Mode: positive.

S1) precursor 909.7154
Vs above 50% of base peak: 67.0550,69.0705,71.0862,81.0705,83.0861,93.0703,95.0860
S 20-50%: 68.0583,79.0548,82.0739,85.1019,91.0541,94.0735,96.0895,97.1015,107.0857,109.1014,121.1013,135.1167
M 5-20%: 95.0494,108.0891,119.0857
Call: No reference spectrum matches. No formula scored well. Low-mass fragments fit 119.0857 C9H11+, 109.1014 C8H13+, 107.0857 C8H11+, 97.1015 C7H13+, 95.0860 C7H11+, 95.0494 C6H7O+, 93.0703 C7H9+, 85.1019 C6H13+, 83.0861 C6H11+, 81.0705 C6H9+, 79.0548 C6H7+, 71.0862 C5H11+, 69.0705 C5H9+, 67.0550 C5H7+. Retention 24.2 min.

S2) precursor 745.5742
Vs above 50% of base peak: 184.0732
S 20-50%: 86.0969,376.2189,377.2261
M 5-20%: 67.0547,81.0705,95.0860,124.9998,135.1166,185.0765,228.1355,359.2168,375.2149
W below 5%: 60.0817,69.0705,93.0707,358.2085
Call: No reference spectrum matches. No formula scored well. Low-mass fragments fit 95.0860 C7H11+, 86.0969 C5H12N+, 81.0705 C6H9+, 67.0547 C5H7+. Retention 20.9 min.

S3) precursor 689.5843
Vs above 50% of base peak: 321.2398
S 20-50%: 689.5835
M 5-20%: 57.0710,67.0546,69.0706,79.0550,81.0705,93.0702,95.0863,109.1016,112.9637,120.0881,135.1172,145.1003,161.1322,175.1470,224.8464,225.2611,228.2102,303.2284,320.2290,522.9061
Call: Ion formula probably C45H78NaO3+. Retention 24.5 min.

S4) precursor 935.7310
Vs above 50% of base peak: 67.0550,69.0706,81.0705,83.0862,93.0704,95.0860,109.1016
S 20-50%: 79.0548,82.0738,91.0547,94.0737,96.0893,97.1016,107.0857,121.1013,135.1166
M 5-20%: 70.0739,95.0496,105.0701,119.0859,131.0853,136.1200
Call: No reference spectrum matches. No formula scored well. Low-mass fragments fit 119.0859 C9H11+, 109.1016 C8H13+, 107.0857 C8H11+, 105.0701 C8H9+, 97.1016 C7H13+, 95.0860 C7H11+, 95.0496 C6H7O+, 93.0704 C7H9+, 91.0547 C7H7+, 83.0862 C6H11+, 81.0705 C6H9+, 79.0548 C6H7+, 69.0706 C5H9+. Retention 24.2 min.

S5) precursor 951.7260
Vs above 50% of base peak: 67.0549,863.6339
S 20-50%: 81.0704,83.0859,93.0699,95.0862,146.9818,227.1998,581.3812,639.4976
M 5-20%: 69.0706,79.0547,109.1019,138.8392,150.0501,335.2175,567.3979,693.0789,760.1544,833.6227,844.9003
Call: Ion formula probably C57H100NaO9+. Retention 20.5 min.

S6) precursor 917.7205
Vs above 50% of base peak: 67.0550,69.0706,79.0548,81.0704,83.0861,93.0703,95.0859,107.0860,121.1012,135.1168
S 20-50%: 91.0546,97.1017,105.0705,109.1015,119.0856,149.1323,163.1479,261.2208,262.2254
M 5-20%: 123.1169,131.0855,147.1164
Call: Ion formula probably C57H98NaO7+. This scan alone may not settle the call. Retention 24.2 min.
Annotated peaks: 261.2208: C16H30NaO+; 163.1479: C12H19+; 149.1323: C11H17+; 131.0855: C10H11+; 123.1169: C9H15+; 119.0856: C9H11+; 109.1015: C8H13+; 107.0860: C8H11+; 105.0705: C8H9+; 97.1017: C7H13+; 95.0859: C7H11+; 93.0703: C7H9+; 91.0546: C7H7+; 83.0861: C6H11+; 81.0704: C6H9+; 79.0548: C6H7+; 69.0706: C5H9+; 67.0550: C5H7+

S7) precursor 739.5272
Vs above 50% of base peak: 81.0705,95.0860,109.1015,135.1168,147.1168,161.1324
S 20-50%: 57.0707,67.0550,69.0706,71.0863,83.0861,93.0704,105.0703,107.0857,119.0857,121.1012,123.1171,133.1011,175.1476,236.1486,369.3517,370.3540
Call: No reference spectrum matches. No formula scored well. Low-mass fragments fit 123.1171 C9H15+, 119.0857 C9H11+, 109.1015 C8H13+, 107.0857 C8H11+, 105.0703 C8H9+, 95.0860 C7H11+, 93.0704 C7H9+, 83.0861 C6H11+, 81.0705 C6H9+, 71.0863 C5H11+, 69.0706 C5H9+. Retention 21.3 min.

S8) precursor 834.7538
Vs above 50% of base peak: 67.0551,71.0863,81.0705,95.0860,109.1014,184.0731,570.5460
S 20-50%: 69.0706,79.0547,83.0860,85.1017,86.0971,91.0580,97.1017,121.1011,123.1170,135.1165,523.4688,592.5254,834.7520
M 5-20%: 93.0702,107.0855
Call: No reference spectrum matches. No formula scored well. Low-mass fragments fit 123.1170 C9H15+, 109.1014 C8H13+, 107.0855 C8H11+, 97.1017 C7H13+, 95.0860 C7H11+, 93.0702 C7H9+, 86.0971 C5H12N+, 85.1017 C6H13+, 83.0860 C6H11+, 81.0705 C6H9+, 79.0547 C6H7+, 69.0706 C5H9+. Retention 23.0 min.

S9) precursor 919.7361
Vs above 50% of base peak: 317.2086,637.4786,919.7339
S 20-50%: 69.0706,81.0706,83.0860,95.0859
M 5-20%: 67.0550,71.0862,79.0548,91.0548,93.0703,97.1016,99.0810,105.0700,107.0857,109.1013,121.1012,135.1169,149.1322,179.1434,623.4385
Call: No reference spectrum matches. No formula scored well. Low-mass fragments fit 109.1013 C8H13+, 107.0857 C8H11+, 105.0700 C8H9+, 99.0810 C6H11O+, 97.1016 C7H13+, 95.0859 C7H11+, 93.0703 C7H9+, 91.0548 C7H7+, 83.0860 C6H11+, 81.0706 C6H9+, 79.0548 C6H7+, 71.0862 C5H11+, 69.0706 C5H9+, 67.0550 C5H7+. Retention 24.6 min.

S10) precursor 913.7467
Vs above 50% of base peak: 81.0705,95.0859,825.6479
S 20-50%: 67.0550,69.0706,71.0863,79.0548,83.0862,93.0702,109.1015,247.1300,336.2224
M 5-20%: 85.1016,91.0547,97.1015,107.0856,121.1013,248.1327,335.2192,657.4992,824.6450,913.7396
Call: Ion formula probably C55H102NaO8+. Retention 24.2 min.
Annotated peaks: 913.7396: C55H102NaO8+ (precursor); 109.1015: C8H13+; 107.0856: C8H11+; 97.1015: C7H13+; 95.0859: C7H11+; 93.0702: C7H9+; 91.0547: C7H7+; 85.1016: C6H13+; 83.0862: C6H11+; 81.0705: C6H9+; 79.0548: C6H7+; 71.0863: C5H11+; 69.0706: C5H9+; 67.0550: C5H7+

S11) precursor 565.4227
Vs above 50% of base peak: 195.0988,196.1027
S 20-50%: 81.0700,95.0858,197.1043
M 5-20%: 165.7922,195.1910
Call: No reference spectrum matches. No formula scored well. Low-mass fragments fit 95.0858 C7H11+, 81.0700 C6H9+. Retention 21.0 min.

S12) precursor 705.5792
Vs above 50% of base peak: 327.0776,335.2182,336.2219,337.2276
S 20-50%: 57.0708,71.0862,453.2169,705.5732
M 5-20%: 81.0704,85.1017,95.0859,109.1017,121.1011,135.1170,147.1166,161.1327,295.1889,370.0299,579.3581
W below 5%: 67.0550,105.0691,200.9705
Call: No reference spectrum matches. No formula scored well. Low-mass fragments fit 161.1327 C12H17+, 109.1017 C8H13+, 95.0859 C7H11+, 85.1017 C6H13+, 81.0704 C6H9+, 71.0862 C5H11+. Retention 23.0 min.

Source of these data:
Organism or sample type: Homo sapiens
MS platform: Q Exactive Plus
Study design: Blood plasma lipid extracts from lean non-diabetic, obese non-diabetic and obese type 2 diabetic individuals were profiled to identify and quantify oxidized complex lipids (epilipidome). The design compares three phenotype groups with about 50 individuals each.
Extract: MTBE/methanol
Material: blood plasma
Study: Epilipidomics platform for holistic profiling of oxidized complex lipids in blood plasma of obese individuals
